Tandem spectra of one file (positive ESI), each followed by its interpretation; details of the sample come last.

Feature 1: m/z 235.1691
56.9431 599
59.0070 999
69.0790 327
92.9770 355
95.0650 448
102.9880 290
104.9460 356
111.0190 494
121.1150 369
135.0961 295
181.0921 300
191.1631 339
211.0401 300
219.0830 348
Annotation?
Best ion formula, uncertain: C15H23O2+. Much of the strong signal is not assigned to this ion. RT 51.5 min.

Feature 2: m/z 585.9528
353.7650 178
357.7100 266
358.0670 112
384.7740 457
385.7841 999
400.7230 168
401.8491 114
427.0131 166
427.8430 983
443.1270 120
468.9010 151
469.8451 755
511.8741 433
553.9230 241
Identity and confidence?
Reads as inorganic or metal-containing ion. Confidence 0.65. RT 51.5 min.

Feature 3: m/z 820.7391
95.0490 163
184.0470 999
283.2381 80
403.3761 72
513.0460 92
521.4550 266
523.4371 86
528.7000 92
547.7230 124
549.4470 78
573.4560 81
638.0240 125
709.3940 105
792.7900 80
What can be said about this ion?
Best ion formula, uncertain: C51H98NO6+. Much of the strong signal is not assigned to this ion. RT 51.5 min.

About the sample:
Organism: Homo sapiens
Mass spectrometer: Orbitrap Eclipse
Study design: Lipidomics of NIST SRM 1950 reference plasma was used to test a capillary LC/nanoelectrospray method on an Orbitrap Tribrid instrument. MS/MS acquisition in the Orbitrap analyzer was compared with acquisition in the quadrupole linear ion trap (QLT), each in triplicate.
Material: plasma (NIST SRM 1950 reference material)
Method: MS/MS in quadrupole linear ion trap
Study: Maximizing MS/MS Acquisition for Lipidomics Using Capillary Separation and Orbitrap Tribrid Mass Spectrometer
